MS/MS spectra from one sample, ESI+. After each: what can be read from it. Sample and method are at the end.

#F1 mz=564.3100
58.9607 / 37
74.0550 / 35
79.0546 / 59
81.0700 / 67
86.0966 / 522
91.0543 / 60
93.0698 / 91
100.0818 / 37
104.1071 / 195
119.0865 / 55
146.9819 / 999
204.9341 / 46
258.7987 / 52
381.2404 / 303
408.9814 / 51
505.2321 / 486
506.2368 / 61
Fragments with one fitting formula: 104.1071 C5H14NO+, 93.0698 C7H9+, 86.0966 C5H12N+. Possible markers: 104.1071 (choline), 86.0966 (leucine or isoleucine immonium). Observed at 5.7 min.

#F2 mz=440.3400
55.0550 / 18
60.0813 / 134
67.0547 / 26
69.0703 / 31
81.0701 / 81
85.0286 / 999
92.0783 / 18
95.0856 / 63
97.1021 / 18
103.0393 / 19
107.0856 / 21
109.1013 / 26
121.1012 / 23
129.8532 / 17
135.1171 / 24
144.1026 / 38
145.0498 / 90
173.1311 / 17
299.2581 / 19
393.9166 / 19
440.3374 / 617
Main product ions: 85.0286 C4H5O2+, 60.0813 C3H10N+. Likely the lipid CAR 18:2;O (C25H45NO5, [M+H]+). Estimated probability 0.76. Observed at 5.7 min.

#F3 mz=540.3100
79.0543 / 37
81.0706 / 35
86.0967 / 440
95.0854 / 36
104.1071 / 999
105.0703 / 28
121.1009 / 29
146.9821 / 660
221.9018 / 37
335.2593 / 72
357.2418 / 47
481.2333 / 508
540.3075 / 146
Assigned ions: 481.2333 C23H39NaO7P+, 146.9821 C2H5NaO4P+, 104.1071 C5H14NO+. Tentatively the lipid LPC 18:3 (C26H48NO7P, [M+Na]+). Estimated probability 0.63. Observed at 5.7 min.

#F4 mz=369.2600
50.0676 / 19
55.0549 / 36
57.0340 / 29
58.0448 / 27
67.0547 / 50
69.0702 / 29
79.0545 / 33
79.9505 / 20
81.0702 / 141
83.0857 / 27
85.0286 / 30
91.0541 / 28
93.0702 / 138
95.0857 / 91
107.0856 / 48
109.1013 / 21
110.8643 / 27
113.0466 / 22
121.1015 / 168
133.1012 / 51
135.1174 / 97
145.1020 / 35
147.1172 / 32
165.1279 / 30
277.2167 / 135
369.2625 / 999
Fragments with one fitting formula: 121.1015 C9H13+, 93.0702 C7H9+, 81.0702 C6H9+. Observed at 5.7 min.

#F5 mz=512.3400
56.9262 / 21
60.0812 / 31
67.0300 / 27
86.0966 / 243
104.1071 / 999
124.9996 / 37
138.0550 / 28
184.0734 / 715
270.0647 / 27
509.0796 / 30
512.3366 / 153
Fragments with one fitting formula: 104.1071 C5H14NO+, 86.0966 C5H12N+. Possible markers: 104.1071 (choline). Observed at 5.7 min.

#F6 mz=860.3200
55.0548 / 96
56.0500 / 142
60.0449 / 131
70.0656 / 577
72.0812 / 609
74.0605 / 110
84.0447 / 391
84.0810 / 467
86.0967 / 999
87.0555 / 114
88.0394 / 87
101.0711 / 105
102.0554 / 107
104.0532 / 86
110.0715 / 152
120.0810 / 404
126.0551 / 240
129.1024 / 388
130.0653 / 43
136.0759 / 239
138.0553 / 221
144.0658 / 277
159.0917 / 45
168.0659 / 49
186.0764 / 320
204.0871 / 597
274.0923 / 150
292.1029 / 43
Fragments with one fitting formula: 86.0967 C5H12N+, 72.0812 C4H10N+, 70.0656 C4H8N+. Possible markers: 86.0967 (leucine or isoleucine immonium), 70.0656 (proline immonium). Observed at 5.8 min.

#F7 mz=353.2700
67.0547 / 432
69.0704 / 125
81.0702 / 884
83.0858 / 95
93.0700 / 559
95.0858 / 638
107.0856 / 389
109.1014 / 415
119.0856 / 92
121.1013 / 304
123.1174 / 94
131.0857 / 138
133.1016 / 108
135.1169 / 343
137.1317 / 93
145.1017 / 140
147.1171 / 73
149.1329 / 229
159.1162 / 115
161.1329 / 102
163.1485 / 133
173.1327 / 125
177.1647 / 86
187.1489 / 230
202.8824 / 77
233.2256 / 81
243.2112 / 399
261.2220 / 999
Fragment formulas: 261.2220 C18H29O+, 81.0702 C6H9+. Tentatively the lipid MG 18:3 (C21H36O4, [M+H]+). Estimated probability 0.57. Observed at 5.8 min.

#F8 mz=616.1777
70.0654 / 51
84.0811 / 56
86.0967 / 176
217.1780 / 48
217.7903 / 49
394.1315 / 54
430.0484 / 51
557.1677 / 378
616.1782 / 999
Fragments with one fitting formula: 86.0967 C5H12N+, 84.0811 C5H10N+, 70.0654 C4H8N+. Possible markers: 86.0967 (leucine or isoleucine immonium). Tentative formulas, best first: C28H30N3O13+ (91% of fragment height). Observed at 5.8 min.

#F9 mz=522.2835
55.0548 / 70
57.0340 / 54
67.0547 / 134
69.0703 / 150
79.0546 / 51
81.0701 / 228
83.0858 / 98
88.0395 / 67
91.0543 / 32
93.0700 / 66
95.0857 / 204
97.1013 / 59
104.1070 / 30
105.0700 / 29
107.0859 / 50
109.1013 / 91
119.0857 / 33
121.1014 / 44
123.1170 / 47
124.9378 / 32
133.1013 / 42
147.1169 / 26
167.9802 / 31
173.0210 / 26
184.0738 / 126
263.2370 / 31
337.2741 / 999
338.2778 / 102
Fragments: 337.2741 C21H37O3+, 95.0857 C7H11+, 81.0701 C6H9+, 69.0703 C5H9+. Likely the lipid LPS 18:2 (C24H44NO9P, [M+H]+). Estimated probability 0.85. Observed at 5.9 min.

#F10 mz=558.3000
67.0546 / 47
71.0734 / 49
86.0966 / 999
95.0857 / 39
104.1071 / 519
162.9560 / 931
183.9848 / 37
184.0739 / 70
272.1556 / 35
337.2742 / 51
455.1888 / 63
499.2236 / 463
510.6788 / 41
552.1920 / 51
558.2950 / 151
Fragments with one fitting formula: 104.1071 C5H14NO+, 86.0966 C5H12N+. Possible markers: 104.1071 (choline). Observed at 5.9 min.

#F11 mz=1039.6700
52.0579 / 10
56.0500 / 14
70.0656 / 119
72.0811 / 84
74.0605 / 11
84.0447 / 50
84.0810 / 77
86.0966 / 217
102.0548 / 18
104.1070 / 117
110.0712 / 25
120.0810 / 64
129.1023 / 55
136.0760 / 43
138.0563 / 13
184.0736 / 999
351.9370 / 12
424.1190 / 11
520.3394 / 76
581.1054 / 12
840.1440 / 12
Assigned ions: 184.0736 C5H15NO4P+, 86.0966 C5H12N+. Ion formula probably C52H101N2O14P2+. Estimated probability 0.75. Observed at 5.9 min.

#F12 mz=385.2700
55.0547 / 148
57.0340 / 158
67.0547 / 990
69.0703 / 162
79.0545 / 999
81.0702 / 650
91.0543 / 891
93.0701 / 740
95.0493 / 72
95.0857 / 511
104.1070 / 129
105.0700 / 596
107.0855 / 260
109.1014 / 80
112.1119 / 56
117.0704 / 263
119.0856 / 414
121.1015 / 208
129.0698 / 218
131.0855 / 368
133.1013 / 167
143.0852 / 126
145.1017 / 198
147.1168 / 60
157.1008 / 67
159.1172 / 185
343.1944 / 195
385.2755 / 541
Tentative formulas, best first: C20H37N2O5+ (96% of fragment height). The first would be C20H36N2O5 as [M+H]+. If C20H37N2O5+: fragments: 91.0543 C7H7+, 79.0545 C6H7+, 67.0547 C5H7+. Observed at 5.9 min.

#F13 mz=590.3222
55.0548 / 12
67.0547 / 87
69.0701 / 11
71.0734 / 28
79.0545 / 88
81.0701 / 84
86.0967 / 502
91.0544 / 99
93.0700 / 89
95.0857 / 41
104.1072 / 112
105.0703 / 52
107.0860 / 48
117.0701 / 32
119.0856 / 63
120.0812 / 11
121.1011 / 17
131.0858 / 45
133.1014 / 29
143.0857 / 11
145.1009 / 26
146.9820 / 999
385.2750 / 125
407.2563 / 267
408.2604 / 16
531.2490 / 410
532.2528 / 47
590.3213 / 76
Neutral losses: C3H9N to 531.2490. Assigned ions: 531.2490 C27H41NaO7P+, 385.2750 C25H37O3+, 146.9820 C2H5NaO4P+, 104.1072 C5H14NO+, 91.0544 C7H7+, 86.0967 C5H12N+. Tentatively the lipid LPC 22:6 (C30H50NO7P, [M+Na]+). Estimated probability 0.60. Observed at 5.9 min.

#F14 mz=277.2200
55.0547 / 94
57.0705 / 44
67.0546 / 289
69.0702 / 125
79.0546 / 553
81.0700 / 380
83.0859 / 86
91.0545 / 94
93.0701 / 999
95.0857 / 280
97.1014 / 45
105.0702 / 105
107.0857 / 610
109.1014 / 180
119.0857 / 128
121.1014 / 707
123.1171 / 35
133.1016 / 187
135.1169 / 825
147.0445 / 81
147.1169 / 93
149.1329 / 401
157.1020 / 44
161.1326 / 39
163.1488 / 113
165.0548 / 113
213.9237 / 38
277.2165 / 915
Fragments with one fitting formula: 69.0702 C5H9+, 67.0546 C5H7+, 55.0547 C4H7+. Tentative formulas, best first: C15H33O2S+ (97% of fragment height). Observed at 6.0 min.

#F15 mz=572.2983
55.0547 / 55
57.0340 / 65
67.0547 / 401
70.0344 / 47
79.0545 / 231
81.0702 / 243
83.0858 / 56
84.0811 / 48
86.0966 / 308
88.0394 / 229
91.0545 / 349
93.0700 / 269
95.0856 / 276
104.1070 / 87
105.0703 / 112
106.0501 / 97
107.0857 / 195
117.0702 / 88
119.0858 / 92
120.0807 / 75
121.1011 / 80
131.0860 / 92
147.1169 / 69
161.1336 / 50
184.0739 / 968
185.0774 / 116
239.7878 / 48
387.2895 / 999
Fragments: 387.2895 C25H39O3+, 184.0739 C5H15NO4P+, 67.0547 C5H7+. Tentatively the lipid LPS 22:5 (C28H46NO9P, [M+H]+). Estimated probability 0.62. Observed at 6.1 min.

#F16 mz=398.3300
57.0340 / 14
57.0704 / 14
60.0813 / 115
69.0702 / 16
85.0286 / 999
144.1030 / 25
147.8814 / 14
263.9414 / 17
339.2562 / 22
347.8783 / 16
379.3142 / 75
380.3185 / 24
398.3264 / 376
Fragments with one fitting formula: 85.0286 C4H5O2+, 60.0813 C3H10N+. Possible markers: 85.0286 (the acylcarnitine marker). Observed at 6.1 min.

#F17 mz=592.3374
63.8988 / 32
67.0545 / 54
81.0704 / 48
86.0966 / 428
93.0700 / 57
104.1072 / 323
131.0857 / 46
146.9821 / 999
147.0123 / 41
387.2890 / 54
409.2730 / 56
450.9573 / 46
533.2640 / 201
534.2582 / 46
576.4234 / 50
Neutral losses: C3H9N to 533.2640. Main product ions: 146.9821 C2H5NaO4P+, 104.1072 C5H14NO+, 86.0966 C5H12N+. Likely the lipid LPC 22:5 (C30H52NO7P, [M+Na]+). Estimated probability 0.81. Observed at 6.1 min.

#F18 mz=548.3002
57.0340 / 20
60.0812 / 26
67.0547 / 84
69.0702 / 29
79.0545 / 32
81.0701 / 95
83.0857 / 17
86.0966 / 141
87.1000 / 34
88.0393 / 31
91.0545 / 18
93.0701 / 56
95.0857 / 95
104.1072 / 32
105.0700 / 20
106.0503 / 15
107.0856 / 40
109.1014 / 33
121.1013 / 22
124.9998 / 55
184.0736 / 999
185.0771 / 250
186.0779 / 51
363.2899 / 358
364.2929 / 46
Main product ions: 363.2899 C23H39O3+, 184.0736 C5H15NO4P+, 95.0857 C7H11+, 86.0966 C5H12N+. Tentatively the lipid LPS 20:3 (C26H46NO9P, [M+H]+). Estimated probability 0.50. Observed at 6.1 min.

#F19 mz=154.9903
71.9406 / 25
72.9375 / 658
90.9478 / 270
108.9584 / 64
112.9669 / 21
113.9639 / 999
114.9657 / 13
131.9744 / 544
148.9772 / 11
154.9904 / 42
Reads as inorganic or metal-containing ion. Estimated probability 0.80. Observed at 6.2 min.

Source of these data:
Source: Mus musculus
Acquired on: Q Exactive
This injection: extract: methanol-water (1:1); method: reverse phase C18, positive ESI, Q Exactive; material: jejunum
Project: ABX 3D Mouse Plates 1-16
MassIVE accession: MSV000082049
